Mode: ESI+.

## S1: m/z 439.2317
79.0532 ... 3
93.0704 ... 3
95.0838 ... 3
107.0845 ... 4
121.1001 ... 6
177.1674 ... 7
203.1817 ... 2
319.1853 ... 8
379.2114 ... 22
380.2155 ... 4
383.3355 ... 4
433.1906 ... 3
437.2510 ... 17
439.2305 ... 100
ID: Ion formula probably C21H36NaO8+. This scan alone may not settle the call. It comes off at 238 s.

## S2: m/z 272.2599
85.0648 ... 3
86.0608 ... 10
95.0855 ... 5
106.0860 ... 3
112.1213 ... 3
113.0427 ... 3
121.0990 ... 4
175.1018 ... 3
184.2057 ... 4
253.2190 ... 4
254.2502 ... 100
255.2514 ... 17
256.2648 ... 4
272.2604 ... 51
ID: C16H34NO2+; most likely C16H33NO2 as [M+H]+. No structure assigned. It comes off at 240 s.
Ranked candidates for C16H33NO2 [M+H]+: CCCCCCCCCCCCN1CCOC(O)C1 (in silico): 0.11 | not listed: 0.89
Peak formulas, by exact mass: 272.2604 = C16H34NO2+ precursor | 254.2502 = C16H32NO+ (H2O lost) | 95.0855 = C7H11+ | 86.0608 = C4H8NO+

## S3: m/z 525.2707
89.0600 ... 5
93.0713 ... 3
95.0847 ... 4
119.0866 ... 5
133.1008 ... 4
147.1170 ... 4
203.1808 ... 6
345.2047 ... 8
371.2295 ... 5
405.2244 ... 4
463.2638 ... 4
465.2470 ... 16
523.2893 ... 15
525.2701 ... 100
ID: Losses from the precursor: C2H4O2 to 465.2470, C6H12O6 to 345.2047. Fragments with one fitting formula: 147.1170 C11H15+, 119.0866 C9H11+, 89.0600 C4H9O2+. Commonly read as 89.0600 (polyethylene glycol unit), though other structures fit. Formula: undetermined. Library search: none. It comes off at 240 s.

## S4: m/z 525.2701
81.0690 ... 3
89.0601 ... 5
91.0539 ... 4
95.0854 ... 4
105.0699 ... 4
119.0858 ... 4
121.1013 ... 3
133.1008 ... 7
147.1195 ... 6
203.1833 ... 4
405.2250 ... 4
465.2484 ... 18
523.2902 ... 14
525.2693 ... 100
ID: Losses from the precursor: C2H4O2 to 465.2484. Fragments with one fitting formula: 121.1013 C9H13+, 119.0858 C9H11+, 105.0699 C8H9+, 95.0854 C7H11+, 89.0601 C4H9O2+. Commonly read as 89.0601 (polyethylene glycol unit), though other structures fit. Formula: undetermined. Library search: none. It comes off at 241 s.

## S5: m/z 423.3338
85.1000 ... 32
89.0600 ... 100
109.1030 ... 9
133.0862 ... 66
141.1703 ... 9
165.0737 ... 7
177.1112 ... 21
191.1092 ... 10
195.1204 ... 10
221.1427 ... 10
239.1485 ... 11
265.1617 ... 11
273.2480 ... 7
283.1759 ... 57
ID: [M+H]+ of C22H46O7; a weak lead is CCCCCCCCCCOCCOCCOCCOCCOCCOCCO or something close to it. Likely class: Organooxygen compounds. It comes off at 244 s.
Ranked candidates for C22H46O7 [M+H]+: CCCCCCCCCCOCCOCCOCCOCCOCCOCCO: 0.59 | CCCCCC(CCC)COCCOCCOCCOCCOCCOCCO: 0.05 | not listed: 0.36
Peak formulas, by exact mass: 283.1759 = C12H27O7+ | 239.1485 = C10H23O6+ | 177.1112 = C8H17O4+ | 133.0862 = C6H13O3+ | 89.0600 = C4H9O2+ | 85.1000 = C6H13+

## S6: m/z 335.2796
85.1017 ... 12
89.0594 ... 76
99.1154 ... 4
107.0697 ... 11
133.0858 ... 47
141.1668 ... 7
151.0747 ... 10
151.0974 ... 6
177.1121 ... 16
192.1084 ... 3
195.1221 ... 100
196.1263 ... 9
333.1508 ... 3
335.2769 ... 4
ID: [M+H]+ of C18H38O5; a weak lead is 2-[2-[2-(2-decoxyethoxy)ethoxy]ethoxy]ethanol, CCCCCCCCCCOCCOCCOCCOCCO or something close to it. Likely class: Organooxygen compounds. It comes off at 247 s.
Ranked candidates for C18H38O5 [M+H]+: 2-[2-[2-(2-decoxyethoxy)ethoxy]ethoxy]ethanol, CCCCCCCCCCOCCOCCOCCOCCO: 0.54 | 2-[2-[2-[2-(3-methylnonoxy)ethoxy]ethoxy]ethoxy]ethanol, CCCCCCC(C)CCOCCOCCOCCOCCO: 0.06 | 2-[2-[2-[2-(2-methylnonoxy)ethoxy]ethoxy]ethoxy]ethanol, CCCCCCCC(C)COCCOCCOCCOCCO: 0.03 | not listed: 0.37
Peak formulas, by exact mass: 335.2769 = C18H39O5+ precursor | 195.1221 = C8H19O5+ | 151.0974 = C6H15O4+ | 107.0697 = C4H11O3+ | 85.1017 = C6H13+

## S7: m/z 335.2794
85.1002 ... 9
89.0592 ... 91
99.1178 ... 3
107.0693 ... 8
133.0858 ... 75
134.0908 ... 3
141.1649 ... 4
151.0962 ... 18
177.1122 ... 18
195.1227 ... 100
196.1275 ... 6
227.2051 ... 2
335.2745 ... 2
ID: [M+H]+ of C18H38O5; a weak lead is 2-[2-[2-(2-decoxyethoxy)ethoxy]ethoxy]ethanol, CCCCCCCCCCOCCOCCOCCOCCO or something close to it. Likely class: Organooxygen compounds. It comes off at 247 s.
Ranked candidates for C18H38O5 [M+H]+: 2-[2-[2-(2-decoxyethoxy)ethoxy]ethoxy]ethanol, CCCCCCCCCCOCCOCCOCCOCCO: 0.56 | 2-[2-[2-[2-(3-methylnonoxy)ethoxy]ethoxy]ethoxy]ethanol, CCCCCCC(C)CCOCCOCCOCCOCCO: 0.06 | 2-[2-[2-[2-(2-methylnonoxy)ethoxy]ethoxy]ethoxy]ethanol, CCCCCCCC(C)COCCOCCOCCOCCO: 0.03 | not listed: 0.35
Peak formulas, by exact mass: 195.1227 = C8H19O5+ | 151.0962 = C6H15O4+ | 141.1649 = C10H21+ | 107.0693 = C4H11O3+ | 85.1002 = C6H13+

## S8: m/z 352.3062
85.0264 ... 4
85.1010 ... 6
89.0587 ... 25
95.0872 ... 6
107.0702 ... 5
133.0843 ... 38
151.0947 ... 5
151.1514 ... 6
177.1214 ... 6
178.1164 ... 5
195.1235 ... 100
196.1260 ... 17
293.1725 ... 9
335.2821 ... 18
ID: Ion formula probably C18H42NO5+. This scan alone may not settle the call. It comes off at 248 s.
Ranked candidates for C18H38O5 [M+NH4]+: 2-[2-[2-(2-decoxyethoxy)ethoxy]ethoxy]ethanol, CCCCCCCCCCOCCOCCOCCOCCO: 0.24 | not listed: 0.76
Peak formulas, by exact mass: 335.2821 = C18H39O5+ (NH3 lost) | 195.1235 = C8H19O5+ | 107.0702 = C4H11O3+ | 85.1010 = C6H13+

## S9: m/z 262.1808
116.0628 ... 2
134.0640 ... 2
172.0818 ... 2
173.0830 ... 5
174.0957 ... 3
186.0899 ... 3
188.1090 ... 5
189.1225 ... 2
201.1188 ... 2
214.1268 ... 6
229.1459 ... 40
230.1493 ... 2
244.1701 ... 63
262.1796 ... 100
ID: The ion is C16H24NO2+. This scan alone may not settle the call. It comes off at 248 s.
Peak formulas, by exact mass: 262.1796 = C16H24NO2+ precursor | 244.1701 = C16H22NO+ (H2O lost)

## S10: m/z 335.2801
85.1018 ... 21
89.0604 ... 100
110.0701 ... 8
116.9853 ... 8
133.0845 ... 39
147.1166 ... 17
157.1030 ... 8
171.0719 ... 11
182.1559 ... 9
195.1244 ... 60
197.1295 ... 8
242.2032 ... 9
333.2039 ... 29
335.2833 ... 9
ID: Ion formula probably C18H39O5+. It comes off at 249 s.
Ranked candidates for C18H38O5 [M+H]+: 2-[2-[2-(2-decoxyethoxy)ethoxy]ethoxy]ethanol, CCCCCCCCCCOCCOCCOCCOCCO: 0.39 | not listed: 0.61
Peak formulas, by exact mass: 335.2833 = C18H39O5+ precursor | 195.1244 = C8H19O5+ | 147.1166 = C11H15+ | 85.1018 = C6H13+

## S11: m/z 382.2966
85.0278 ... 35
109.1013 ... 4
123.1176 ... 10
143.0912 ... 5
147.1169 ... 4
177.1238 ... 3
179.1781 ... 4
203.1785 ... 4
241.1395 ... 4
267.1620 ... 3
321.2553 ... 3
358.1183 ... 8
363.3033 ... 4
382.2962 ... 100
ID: Ion formula probably C22H40NO4+. It comes off at 250 s.
Peak formulas, by exact mass: 382.2962 = C22H40NO4+ precursor | 203.1785 = C15H23+ | 179.1781 = C13H23+ | 147.1169 = C11H15+ | 123.1176 = C9H15+ | 109.1013 = C8H13+ | 85.0278 = C4H5O2+

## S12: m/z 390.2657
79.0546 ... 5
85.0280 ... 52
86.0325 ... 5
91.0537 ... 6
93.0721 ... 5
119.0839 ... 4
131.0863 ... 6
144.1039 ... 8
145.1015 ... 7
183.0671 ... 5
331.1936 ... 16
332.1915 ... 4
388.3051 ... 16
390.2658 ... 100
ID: A weak lead: CAR 16:5, C23H35NO4, [M+H]+. It comes off at 250 s.
Peak formulas, by exact mass: 390.2658 = C23H36NO4+ precursor | 145.1015 = C11H13+ | 131.0863 = C10H11+ | 91.0537 = C7H7+ | 85.0280 = C4H5O2+ | 79.0546 = C6H7+

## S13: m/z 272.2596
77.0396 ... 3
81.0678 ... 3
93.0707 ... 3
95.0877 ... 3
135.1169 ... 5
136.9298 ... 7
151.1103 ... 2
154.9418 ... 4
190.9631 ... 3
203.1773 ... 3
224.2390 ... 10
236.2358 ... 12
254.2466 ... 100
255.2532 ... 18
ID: The ion is C16H34NO2+. This scan alone may not settle the call. It comes off at 253 s.
Peak formulas, by exact mass: 254.2466 = C16H32NO+ (H2O lost) | 236.2358 = C16H30N+ (2 H2O lost) | 224.2390 = C15H30N+ (CH4O2 lost) | 135.1169 = C10H15+

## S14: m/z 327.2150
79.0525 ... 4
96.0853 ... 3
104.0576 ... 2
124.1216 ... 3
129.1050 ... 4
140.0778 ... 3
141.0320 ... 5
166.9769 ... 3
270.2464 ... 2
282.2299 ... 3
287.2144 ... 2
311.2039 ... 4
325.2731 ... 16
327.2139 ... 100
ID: Formula: undetermined. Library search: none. It comes off at 253 s.

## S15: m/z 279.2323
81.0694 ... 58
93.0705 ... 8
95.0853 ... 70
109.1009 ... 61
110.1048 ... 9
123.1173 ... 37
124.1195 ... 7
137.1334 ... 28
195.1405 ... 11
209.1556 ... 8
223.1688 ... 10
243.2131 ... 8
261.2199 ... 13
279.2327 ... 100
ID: Likely the lipid FA 18:3 (C18H30O2, [M+H]+). It comes off at 254 s.
Peak formulas, by exact mass: 279.2327 = C18H31O2+ precursor | 261.2199 = C18H29O+ (H2O lost) | 223.1688 = C14H23O2+ (C4H8 lost) | 137.1334 = C10H17+ | 123.1173 = C9H15+ | 109.1009 = C8H13+ | 95.0853 = C7H11+ | 93.0705 = C7H9+ | 81.0694 = C6H9+

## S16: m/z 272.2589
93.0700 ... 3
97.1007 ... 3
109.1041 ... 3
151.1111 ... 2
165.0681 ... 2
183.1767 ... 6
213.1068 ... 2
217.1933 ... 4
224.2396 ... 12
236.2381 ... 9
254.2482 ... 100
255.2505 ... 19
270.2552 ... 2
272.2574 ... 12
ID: C16H34NO2+; most likely C16H33NO2 as [M+H]+. No structure assigned. This scan alone may not settle the call. It comes off at 255 s.
Peak formulas, by exact mass: 254.2482 = C16H32NO+ (H2O lost) | 236.2381 = C16H30N+ (2 H2O lost)

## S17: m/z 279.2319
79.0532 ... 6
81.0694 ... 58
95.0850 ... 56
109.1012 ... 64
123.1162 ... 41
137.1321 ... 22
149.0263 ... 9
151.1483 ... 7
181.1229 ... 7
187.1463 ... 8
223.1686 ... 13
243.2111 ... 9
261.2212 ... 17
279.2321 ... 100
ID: Likely the lipid FA 18:3 (C18H30O2, [M+H]+). It comes off at 255 s.
Peak formulas, by exact mass: 279.2321 = C18H31O2+ precursor | 261.2212 = C18H29O+ (H2O lost) | 243.2111 = C18H27+ (2 H2O lost) | 223.1686 = C14H23O2+ (C4H8 lost) | 181.1229 = C11H17O2+ (C7H14 lost) | 151.1483 = C11H19+ | 137.1321 = C10H17+ | 123.1162 = C9H15+ | 109.1012 = C8H13+ | 95.0850 = C7H11+ | 81.0694 = C6H9+ | 79.0532 = C6H7+

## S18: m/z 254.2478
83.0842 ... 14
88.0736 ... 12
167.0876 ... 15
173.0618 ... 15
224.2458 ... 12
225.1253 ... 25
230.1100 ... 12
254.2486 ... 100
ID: Ion formula probably C16H32NO+. This ion alone may not settle the call. It comes off at 256 s.

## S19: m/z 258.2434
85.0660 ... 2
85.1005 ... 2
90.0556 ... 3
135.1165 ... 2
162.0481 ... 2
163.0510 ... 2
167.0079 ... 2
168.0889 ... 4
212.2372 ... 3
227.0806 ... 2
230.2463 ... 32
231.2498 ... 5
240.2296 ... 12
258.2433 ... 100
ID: Ion formula probably C15H32NO2+. This scan alone may not settle the call. It comes off at 261 s.
Peak formulas, by exact mass: 258.2433 = C15H32NO2+ precursor | 230.2463 = C14H32NO+ (CO lost) | 212.2372 = C14H30N+ (CH2O2 lost) | 135.1165 = C10H15+ | 90.0556 = C3H8NO2+ | 85.1005 = C6H13+ | 85.0660 = C5H9O+

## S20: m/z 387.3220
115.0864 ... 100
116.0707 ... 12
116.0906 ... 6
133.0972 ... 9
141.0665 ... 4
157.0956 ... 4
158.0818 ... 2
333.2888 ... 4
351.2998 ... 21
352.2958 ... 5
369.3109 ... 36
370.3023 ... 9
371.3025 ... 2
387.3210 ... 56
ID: [M+H]+ of C21H42N2O4; a weak lead is 3-hydroxyhexadecanoyl ornithine, CCCCCCCCCCCCCC(O)CC(=O)NC(CCCN)C(=O)O or something close to it. Likely class: Carboxylic acids and derivatives. It comes off at 262 s.
Ranked candidates for C21H42N2O4 [M+H]+: 3-hydroxyhexadecanoyl ornithine, CCCCCCCCCCCCCC(O)CC(=O)NC(CCCN)C(=O)O: 0.62 | not listed: 0.38
Peak formulas, by exact mass: 387.3210 = C21H43N2O4+ precursor | 369.3109 = C21H41N2O3+ (H2O lost) | 351.2998 = C21H39N2O2+ (2 H2O lost) | 333.2888 = C21H37N2O+ (3 H2O lost) | 133.0972 = C5H13N2O2+ | 116.0707 = C5H10NO2+ | 115.0864 = C5H11N2O+

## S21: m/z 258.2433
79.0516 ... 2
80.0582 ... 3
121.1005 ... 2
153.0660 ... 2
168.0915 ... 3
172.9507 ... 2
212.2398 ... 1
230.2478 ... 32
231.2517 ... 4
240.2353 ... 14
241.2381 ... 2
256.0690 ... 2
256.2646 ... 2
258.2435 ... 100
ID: Ion formula probably C15H32NO2+. This scan alone may not settle the call. It comes off at 263 s.
Peak formulas, by exact mass: 258.2435 = C15H32NO2+ precursor | 230.2478 = C14H32NO+ (CO lost) | 121.1005 = C9H13+

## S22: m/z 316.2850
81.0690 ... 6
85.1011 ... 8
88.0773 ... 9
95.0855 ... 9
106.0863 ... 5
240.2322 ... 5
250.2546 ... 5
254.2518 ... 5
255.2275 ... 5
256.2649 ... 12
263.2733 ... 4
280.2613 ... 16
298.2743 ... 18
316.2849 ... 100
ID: The ion is C18H38NO3+. It comes off at 264 s.

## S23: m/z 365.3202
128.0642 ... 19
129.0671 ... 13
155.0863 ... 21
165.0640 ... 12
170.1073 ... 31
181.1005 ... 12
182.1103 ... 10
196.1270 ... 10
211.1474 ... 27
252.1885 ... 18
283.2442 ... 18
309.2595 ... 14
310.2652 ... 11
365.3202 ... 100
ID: Ion formula probably C27H41+. This scan alone may not settle the call. It comes off at 264 s.

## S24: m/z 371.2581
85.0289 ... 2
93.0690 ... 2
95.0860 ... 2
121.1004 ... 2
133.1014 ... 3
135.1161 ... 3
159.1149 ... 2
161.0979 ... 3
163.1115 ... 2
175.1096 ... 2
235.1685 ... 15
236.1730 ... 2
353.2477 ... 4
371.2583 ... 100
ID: Likely 3-oxochola-4,6-dien-24-oate, CC(CCC(=O)O)C1CCC2C3C=CC4=CC(=O)CCC4(C)C3CCC12C (C24H34O3, [M+H]+). Likely class: Steroids and steroid derivatives. It comes off at 265 s.
Ranked candidates for C24H34O3 [M+H]+: 3-oxochola-4,6-dien-24-oate, CC(CCC(=O)O)C1CCC2C3C=CC4=CC(=O)CCC4(C)C3CCC12C: 0.83 | C=CCC1CC2=CC(=O)CCC2(C)C2CCC3(C)C(CC(=O)O)CCC3C12: 0.03 | not listed: 0.14
Peak formulas, by exact mass: 371.2583 = C24H35O3+ precursor | 353.2477 = C24H33O2+ (H2O lost) | 235.1685 = C15H23O2+ | 163.1115 = C11H15O+ | 135.1161 = C10H15+ | 133.1014 = C10H13+ | 121.1004 = C9H13+ | 95.0860 = C7H11+ | 93.0690 = C7H9+ | 85.0289 = C4H5O2+

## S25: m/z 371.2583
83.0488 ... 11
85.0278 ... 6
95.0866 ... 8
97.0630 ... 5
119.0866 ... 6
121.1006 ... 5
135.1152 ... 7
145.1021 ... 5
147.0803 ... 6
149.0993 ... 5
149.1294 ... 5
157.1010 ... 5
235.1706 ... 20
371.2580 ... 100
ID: Likely 3-oxochola-4,6-dien-24-oate, CC(CCC(=O)O)C1CCC2C3C=CC4=CC(=O)CCC4(C)C3CCC12C (C24H34O3, [M+H]+). Likely class: Steroids and steroid derivatives. It comes off at 267 s.
Ranked candidates: 3-oxochola-4,6-dien-24-oate, CC(CCC(=O)O)C1CCC2C3C=CC4=CC(=O)CCC4(C)C3CCC12C as [M+H]+: 0.80 | CC(=O)OCC(C)C1CCC2C3C=CC4=CC(=O)CCC4(C)C3CCC12C as [M+H]+: 0.03 | 3beta-Hydroxy-7-oxochol-5-en-24-oic Acid, CC(CCC(=O)O)C1CCC2C3C(=O)C=C4CC(O)CCC4(C)C3CCC12C as [M+H-H2O]+: 0.03 | not listed: 0.14
Peak formulas, by exact mass: 371.2580 = C24H35O3+ precursor | 235.1706 = C15H23O2+ | 157.1010 = C12H13+ | 147.0803 = C10H11O+ | 145.1021 = C11H13+ | 121.1006 = C9H13+ | 119.0866 = C9H11+ | 95.0866 = C7H11+ | 85.0278 = C4H5O2+ | 83.0488 = C5H7O+

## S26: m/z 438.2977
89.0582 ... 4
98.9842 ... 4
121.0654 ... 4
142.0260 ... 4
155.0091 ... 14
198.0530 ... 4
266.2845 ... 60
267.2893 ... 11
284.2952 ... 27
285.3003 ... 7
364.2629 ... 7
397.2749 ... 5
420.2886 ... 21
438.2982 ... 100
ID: A weak lead: LPE O-16:1, C21H44NO6P, [M+H]+. It comes off at 268 s.
Peak formulas, by exact mass: 438.2982 = C21H45NO6P+ precursor | 420.2886 = C21H43NO5P+ (H2O lost) | 397.2749 = C19H42O6P+ (C2H3N lost) | 364.2629 = C18H39NO4P+ (C3H6O2 lost) | 284.2952 = C18H38NO+ | 266.2845 = C18H36N+ | 198.0530 = C5H13NO5P+ | 142.0260 = C2H9NO4P+ | 121.0654 = C8H9O+ | 98.9842 = H4O4P+

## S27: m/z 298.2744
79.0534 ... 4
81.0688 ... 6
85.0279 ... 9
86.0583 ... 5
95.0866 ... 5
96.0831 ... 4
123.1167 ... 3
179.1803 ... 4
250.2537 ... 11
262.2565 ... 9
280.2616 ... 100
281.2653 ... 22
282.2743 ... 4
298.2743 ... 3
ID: A weak lead: SPB 18:2;O2, C18H35NO2, [M+H]+. It comes off at 268 s.
Peak formulas, by exact mass: 298.2743 = C18H36NO2+ precursor | 280.2616 = C18H34NO+ (H2O lost) | 250.2537 = C17H32N+ (CH4O2 lost) | 179.1803 = C13H23+ | 95.0866 = C7H11+ | 85.0279 = C4H5O2+ | 81.0688 = C6H9+ | 79.0534 = C6H7+

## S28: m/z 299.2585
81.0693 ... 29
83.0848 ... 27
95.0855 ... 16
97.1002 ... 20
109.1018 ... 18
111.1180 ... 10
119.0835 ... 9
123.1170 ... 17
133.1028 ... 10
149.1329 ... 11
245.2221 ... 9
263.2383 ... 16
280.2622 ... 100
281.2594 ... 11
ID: The ion is C18H35O3+. It comes off at 271 s.
Peak formulas, by exact mass: 263.2383 = C18H31O+ (2 H2O lost) | 149.1329 = C11H17+ | 123.1170 = C9H15+ | 111.1180 = C8H15+ | 109.1018 = C8H13+ | 97.1002 = C7H13+ | 95.0855 = C7H11+ | 83.0848 = C6H11+ | 81.0693 = C6H9+

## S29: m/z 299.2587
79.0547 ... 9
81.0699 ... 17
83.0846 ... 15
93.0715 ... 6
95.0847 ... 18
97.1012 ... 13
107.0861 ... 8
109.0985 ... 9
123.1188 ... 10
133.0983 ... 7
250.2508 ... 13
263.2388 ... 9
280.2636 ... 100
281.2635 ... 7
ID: The ion is C18H35O3+. This ion alone may not settle the call. Much of the strong signal is not assigned to this ion. It comes off at 273 s.

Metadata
Source: Homo sapiens
Instrument: maXis
Preparation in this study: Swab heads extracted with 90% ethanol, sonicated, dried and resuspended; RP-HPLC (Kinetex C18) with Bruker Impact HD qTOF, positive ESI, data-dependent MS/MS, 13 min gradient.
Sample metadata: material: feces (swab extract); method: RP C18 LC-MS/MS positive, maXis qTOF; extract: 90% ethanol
Project: AMG 500 antibiotics 09222016
